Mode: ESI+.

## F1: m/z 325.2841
(84.0815, 22) <C5H10N+> | (88.1131, 107) <C5H14N+> | (100.1119, 23) <C6H14N+> | (127.0859, 15) <C6H11N2O+> | (180.1755, 123) <C12H22N+> | (196.1412, 16) | (208.1688, 361) <C13H22NO+> | (220.9682, 23) | (223.1078, 33) | (224.1106, 33) | (226.1769, 61) | (238.1549, 24) | (266.1407, 20) | (266.1866, 20) | (283.1683, 21) | (308.1702, 24) | (308.2585, 166) <C19H34NO2+ loss of NH3> | (325.2846, 999) <C19H37N2O2+ (precursor)>
Interpretation: Best ion formula, uncertain: C19H37N2O2+. tR 1114 s.

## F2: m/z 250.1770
(84.0823, 16) | (100.1139, 18) | (123.0807, 21) <C8H11O+> | (124.0870, 76) | (149.0695, 18) | (166.0991, 24) | (166.1331, 125) | (167.0856, 16) | (167.1490, 32) | (190.0841, 16) | (208.0683, 18) | (208.1102, 16) | (208.1799, 147) | (215.0876, 17) | (215.1274, 28) | (233.1234, 17) | (233.2078, 34) | (250.1776, 999) <C13H25NNaO2+ (precursor)>
Interpretation: Likely 1-(heptan-2-ylamino)cyclopentane-1-carboxylic acid, CCCCCC(C)NC1(C(=O)O)CCCC1 (C13H25NO2, [M+Na]+). Another ion of the same compound would help confirm this. tR 1093 s.

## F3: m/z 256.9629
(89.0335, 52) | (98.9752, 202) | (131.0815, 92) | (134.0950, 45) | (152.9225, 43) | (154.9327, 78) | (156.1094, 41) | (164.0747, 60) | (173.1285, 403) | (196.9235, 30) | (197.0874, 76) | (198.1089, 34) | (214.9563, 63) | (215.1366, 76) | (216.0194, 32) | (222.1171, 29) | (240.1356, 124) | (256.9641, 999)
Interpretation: Likely inorganic or metal-containing ion. tR 1094 s.

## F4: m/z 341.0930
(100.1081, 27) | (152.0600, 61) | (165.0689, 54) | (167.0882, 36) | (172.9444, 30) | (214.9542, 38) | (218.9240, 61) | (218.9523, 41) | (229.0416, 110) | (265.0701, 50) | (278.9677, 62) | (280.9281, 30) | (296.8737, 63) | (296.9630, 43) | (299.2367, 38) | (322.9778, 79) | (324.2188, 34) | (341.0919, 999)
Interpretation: Not annotated. tR 1088 s.

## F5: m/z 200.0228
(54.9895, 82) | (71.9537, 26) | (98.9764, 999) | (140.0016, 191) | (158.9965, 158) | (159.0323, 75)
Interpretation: Probably not a sample metabolite as such: calcium adduct ion, CaC6H10NO4+. tR 1085 s.

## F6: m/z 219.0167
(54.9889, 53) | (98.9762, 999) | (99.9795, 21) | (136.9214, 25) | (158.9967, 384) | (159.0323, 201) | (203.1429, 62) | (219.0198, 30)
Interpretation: Likely metal adduct ion. tR 1112 s.

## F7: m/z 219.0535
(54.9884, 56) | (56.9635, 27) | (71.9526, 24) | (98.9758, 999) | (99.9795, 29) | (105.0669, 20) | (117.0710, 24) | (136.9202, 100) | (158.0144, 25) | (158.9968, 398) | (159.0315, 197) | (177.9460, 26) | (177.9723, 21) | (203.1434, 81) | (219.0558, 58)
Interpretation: Likely metal adduct ion. tR 1087 s.

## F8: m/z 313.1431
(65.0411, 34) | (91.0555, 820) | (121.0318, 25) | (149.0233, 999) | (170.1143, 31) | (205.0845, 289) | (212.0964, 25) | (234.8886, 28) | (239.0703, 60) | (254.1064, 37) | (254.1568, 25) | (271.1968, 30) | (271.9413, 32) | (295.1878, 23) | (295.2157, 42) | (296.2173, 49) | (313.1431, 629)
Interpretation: Best ion formula, uncertain: C19H21O4+. The call may need more than this one scan. tR 1104 s.

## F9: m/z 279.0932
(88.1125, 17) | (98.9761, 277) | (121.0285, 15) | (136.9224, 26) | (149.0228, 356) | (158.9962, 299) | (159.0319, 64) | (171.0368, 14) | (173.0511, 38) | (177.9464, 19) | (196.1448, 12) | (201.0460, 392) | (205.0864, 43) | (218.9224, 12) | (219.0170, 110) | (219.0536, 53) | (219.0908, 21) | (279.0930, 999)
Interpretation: Triphenylphosphine oxide, O=P(c1ccccc1)(c1ccccc1)c1ccccc1 or a close isomer (C18H15OP, [M+H]+). tR 1095 s.

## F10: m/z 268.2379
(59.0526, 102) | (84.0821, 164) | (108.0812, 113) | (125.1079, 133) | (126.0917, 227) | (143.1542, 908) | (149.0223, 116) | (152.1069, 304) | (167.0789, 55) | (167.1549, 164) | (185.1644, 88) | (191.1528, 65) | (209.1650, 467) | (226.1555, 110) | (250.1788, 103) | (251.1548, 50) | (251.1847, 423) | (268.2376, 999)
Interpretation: Precursor loses C3H9N to 209.1650. By mass alone: 167.1549 C10H19N2+, 143.1542 C8H19N2+, 126.0917 C7H12NO+, 125.1079 C7H13N2+, 108.0812 C7H10N+. tR 1082 s.

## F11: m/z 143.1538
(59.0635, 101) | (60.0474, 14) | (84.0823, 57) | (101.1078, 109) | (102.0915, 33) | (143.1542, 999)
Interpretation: C8H19N2+; most likely C8H18N2 as [M+H]+. No structure assigned. tR 1102 s.

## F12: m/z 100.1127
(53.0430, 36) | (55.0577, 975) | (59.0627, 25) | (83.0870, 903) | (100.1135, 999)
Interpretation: The ion is C6H14N+. tR 1084 s.

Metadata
Sample origin: Homo sapiens
Method: positive mode
Clinical group: Sudden Infant Death Syndrome
Material: postmortem serum
Title: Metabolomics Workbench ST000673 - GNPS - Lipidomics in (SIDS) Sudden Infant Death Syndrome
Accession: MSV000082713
